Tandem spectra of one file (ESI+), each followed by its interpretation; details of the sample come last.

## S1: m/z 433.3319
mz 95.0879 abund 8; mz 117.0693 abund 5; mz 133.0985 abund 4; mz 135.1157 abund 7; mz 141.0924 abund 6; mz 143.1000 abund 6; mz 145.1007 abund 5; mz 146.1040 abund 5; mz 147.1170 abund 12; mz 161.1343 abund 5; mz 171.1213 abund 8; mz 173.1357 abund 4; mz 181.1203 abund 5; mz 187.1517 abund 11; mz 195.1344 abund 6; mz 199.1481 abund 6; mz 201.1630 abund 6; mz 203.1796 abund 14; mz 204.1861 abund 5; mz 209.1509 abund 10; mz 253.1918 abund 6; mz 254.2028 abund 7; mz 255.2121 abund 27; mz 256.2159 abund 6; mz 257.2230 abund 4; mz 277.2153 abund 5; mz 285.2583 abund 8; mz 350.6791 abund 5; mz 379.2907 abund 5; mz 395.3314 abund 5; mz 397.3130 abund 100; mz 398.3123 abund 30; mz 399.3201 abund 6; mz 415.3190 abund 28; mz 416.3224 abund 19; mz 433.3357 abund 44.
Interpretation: Composition C27H45O4+; not identified further. This scan alone may not settle the call. Observed at 422 s.

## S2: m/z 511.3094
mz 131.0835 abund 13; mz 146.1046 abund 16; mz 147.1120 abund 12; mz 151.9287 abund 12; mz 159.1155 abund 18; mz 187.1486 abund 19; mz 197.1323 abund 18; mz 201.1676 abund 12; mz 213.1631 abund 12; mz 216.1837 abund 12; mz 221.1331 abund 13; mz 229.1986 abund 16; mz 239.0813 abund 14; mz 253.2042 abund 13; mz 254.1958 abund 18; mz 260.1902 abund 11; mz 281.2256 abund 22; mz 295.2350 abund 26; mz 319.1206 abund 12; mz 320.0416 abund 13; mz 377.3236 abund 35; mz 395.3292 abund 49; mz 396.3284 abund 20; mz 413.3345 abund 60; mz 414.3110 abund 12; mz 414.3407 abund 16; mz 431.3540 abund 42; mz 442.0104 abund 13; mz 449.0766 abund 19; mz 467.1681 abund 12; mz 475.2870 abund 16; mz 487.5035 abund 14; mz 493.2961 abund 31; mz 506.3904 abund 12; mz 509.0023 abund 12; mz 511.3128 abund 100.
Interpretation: Mass differences fit H2O to 493.2961, 2 H2O to 475.2870, SO3 to 431.3540, H3PO4 to 413.3345. Small ions: 147.1120 C6H15N2O2+. No formula scored well. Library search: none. Observed at 420 s.

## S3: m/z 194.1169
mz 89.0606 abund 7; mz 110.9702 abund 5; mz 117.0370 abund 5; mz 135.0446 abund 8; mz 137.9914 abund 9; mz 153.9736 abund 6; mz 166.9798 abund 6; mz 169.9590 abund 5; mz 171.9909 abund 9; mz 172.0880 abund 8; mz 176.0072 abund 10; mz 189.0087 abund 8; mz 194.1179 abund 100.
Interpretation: Ion formula probably C11H16NO2+. Observed at 420 s.

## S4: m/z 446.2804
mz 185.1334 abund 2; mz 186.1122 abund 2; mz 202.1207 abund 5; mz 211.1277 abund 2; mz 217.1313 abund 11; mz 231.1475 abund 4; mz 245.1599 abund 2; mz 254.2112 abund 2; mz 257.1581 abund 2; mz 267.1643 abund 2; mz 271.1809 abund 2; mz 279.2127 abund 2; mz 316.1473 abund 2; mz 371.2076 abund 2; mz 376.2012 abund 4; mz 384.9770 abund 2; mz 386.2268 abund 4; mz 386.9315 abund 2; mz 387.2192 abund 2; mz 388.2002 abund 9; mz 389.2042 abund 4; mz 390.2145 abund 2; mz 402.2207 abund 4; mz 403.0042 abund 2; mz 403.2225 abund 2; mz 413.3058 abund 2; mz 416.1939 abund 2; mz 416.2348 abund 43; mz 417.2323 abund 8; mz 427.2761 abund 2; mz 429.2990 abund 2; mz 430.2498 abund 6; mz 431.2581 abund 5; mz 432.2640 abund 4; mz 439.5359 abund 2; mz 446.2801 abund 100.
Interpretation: Ion formula probably C28H36N3O2+. This scan alone may not settle the call. Observed at 435 s.

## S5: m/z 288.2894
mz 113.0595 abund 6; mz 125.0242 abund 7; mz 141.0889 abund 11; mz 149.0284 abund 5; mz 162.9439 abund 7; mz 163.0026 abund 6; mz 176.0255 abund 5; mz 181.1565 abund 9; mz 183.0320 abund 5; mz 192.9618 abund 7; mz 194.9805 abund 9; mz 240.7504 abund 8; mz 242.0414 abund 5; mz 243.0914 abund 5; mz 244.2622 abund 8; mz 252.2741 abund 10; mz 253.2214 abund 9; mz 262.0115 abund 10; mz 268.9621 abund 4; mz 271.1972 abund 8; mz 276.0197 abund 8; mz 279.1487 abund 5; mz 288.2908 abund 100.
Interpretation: Ion formula probably C17H38NO2+. Observed at 434 s.

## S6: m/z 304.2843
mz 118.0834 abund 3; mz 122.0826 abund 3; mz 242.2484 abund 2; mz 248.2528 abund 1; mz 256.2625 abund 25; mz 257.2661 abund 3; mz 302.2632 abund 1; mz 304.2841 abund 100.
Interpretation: Ion formula probably C17H38NO3+. This scan alone may not settle the call. (p = 0.78). Observed at 436 s.
Peak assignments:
- 242.2484 = C15H32NO+ (loss of C2H6O2)
- 256.2625 = C16H34NO+ (loss of CH4O2)
- 304.2841 = C17H38NO3+ precursor

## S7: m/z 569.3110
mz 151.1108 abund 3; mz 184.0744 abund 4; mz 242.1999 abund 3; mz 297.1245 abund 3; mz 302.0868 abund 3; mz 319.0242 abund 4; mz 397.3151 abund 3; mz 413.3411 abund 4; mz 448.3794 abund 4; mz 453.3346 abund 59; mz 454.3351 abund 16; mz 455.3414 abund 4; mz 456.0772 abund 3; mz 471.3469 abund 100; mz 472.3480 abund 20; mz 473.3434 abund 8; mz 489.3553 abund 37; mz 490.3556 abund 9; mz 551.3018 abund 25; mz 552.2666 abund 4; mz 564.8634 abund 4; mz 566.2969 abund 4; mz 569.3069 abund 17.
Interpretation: Likely formula C28H50O8S ([M+Na]+, ion C28H50NaO8S+). Observed at 419 s.

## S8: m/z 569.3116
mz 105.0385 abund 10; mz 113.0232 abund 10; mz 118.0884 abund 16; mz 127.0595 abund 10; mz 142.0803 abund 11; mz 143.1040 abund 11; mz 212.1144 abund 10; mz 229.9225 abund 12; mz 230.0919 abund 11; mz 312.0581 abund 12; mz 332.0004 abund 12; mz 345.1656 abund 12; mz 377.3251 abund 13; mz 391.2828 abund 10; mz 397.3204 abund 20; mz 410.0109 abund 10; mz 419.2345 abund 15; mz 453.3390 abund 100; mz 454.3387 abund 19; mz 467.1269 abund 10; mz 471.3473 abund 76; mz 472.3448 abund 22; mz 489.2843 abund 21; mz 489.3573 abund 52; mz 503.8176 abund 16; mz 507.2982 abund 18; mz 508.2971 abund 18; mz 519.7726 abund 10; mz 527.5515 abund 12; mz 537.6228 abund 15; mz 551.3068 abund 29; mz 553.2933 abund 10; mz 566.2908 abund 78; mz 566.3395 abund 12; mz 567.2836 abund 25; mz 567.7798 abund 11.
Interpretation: Composition C28H50NaO8S+; not identified further. This scan alone may not settle the call. Observed at 422 s.

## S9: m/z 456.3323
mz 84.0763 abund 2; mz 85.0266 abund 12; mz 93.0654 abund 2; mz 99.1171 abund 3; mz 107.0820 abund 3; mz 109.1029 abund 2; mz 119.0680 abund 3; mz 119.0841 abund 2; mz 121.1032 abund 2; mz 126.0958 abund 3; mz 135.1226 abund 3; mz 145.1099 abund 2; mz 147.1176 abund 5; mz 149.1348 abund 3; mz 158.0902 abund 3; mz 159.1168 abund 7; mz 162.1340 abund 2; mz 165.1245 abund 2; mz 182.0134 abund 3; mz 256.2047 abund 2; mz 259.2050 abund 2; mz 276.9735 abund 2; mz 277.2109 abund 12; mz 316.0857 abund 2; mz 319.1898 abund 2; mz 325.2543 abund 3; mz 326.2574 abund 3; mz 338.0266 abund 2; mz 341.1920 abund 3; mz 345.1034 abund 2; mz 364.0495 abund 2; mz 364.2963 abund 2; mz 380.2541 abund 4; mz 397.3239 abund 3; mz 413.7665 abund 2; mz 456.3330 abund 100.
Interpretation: Small ions: 159.1168 C12H15+, 99.1171 C7H15+. No formula scored well. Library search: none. Observed at 423 s.

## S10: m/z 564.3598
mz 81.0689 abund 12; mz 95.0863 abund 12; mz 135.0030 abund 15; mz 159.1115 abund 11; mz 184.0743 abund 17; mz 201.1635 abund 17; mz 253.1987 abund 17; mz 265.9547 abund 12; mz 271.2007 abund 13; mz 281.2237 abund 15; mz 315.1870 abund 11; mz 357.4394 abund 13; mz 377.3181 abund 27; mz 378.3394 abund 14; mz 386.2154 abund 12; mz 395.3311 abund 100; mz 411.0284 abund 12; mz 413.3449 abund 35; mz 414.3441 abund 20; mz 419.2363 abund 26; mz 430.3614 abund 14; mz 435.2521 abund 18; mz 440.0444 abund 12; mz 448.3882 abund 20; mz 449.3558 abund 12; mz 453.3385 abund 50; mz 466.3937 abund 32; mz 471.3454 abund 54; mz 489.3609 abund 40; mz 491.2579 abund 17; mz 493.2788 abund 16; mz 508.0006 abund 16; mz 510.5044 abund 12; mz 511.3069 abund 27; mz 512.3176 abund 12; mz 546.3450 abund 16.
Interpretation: Small ions: 95.0863 C7H11+, 81.0689 C6H9+. No formula scored well. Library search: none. Observed at 421 s.

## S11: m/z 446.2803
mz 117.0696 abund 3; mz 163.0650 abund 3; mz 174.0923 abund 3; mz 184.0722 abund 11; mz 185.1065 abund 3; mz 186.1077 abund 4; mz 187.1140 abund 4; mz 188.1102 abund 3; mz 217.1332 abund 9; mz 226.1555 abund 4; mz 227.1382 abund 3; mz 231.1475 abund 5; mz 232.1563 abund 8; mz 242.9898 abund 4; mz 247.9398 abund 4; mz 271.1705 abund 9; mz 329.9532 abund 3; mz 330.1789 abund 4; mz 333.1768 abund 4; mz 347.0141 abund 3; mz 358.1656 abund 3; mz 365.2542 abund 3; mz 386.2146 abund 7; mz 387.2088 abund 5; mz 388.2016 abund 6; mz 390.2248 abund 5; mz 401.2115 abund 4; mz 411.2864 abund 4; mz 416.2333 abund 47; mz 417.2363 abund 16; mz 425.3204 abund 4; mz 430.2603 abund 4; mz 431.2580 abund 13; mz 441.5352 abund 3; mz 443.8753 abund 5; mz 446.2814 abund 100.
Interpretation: Likely formula C28H35N3O2 ([M+H]+, ion C28H36N3O2+). This scan alone may not settle the call. (p = 0.77). Observed at 436 s.
Peak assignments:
- 117.0696 = C9H9+
- 185.1065 = C12H13N2+
- 217.1332 = C13H17N2O+
- 226.1555 = C11H20N3O2+
- 231.1475 = C14H19N2O+
- 232.1563 = C14H20N2O+•
- 388.2016 = C24H26N3O2+ (loss of C4H10)
- 416.2333 = C26H30N3O2+ (loss of C2H6)
- 431.2580 = C27H33N3O2+•
- 446.2814 = C28H36N3O2+ precursor

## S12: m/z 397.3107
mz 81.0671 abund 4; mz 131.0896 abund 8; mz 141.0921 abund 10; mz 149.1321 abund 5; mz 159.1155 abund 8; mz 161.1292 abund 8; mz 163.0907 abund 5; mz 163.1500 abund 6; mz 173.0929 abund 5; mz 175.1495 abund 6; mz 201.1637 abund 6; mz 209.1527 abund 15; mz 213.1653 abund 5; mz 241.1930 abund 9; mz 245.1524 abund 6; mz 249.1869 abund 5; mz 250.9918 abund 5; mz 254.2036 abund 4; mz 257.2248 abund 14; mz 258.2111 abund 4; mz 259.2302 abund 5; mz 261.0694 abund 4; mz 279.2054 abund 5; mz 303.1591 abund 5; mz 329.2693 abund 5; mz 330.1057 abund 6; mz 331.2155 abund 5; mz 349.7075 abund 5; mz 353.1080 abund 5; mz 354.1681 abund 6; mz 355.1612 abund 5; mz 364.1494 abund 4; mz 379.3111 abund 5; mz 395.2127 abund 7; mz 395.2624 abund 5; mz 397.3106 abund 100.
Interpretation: Ion formula probably C27H41O2+. Possibly formed in the source. Observed at 422 s.

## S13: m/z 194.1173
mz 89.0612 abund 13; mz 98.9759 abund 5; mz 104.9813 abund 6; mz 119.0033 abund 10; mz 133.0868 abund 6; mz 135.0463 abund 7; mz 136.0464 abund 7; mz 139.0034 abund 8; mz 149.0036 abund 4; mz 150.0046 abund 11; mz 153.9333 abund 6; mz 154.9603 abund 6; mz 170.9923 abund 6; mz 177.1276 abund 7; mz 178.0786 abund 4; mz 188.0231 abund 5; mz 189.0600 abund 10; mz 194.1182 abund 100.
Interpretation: Ion formula probably C11H16NO2+. Observed at 425 s.

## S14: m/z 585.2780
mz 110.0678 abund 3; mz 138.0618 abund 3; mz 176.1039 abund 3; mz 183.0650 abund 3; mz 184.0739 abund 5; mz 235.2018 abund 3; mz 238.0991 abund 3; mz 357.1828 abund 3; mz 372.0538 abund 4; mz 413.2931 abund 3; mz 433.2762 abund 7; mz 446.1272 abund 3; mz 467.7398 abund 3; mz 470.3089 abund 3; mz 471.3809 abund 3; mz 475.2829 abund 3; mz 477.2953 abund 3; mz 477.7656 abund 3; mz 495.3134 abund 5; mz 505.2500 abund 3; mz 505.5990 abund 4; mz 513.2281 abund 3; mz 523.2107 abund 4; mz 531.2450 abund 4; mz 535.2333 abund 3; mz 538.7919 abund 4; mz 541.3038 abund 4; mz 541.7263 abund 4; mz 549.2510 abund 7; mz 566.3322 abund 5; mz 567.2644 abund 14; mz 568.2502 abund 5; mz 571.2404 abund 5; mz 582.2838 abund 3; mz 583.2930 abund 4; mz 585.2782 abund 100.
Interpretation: Mass differences fit NH3 to 568.2502, H2O to 567.2644, 3 H2O to 531.2450. No formula scored well. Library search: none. Observed at 421 s.

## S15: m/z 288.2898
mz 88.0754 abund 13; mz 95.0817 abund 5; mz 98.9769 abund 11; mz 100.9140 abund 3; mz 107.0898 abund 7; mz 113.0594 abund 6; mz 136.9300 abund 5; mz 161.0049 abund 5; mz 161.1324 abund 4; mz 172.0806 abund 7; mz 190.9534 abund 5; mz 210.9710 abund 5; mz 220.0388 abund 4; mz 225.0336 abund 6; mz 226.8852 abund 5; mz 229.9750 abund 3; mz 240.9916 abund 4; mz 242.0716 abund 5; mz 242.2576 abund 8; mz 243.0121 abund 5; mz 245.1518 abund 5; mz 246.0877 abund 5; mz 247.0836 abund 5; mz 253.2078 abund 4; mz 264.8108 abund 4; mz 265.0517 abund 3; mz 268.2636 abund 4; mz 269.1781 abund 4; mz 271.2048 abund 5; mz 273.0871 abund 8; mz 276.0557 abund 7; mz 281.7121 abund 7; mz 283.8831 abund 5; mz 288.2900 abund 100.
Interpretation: Ion formula probably C17H38NO2+. Observed at 425 s.

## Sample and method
Species: Mus musculus
MS platform: maXis
Sample metadata: health: autism spectrum disorder model
Project: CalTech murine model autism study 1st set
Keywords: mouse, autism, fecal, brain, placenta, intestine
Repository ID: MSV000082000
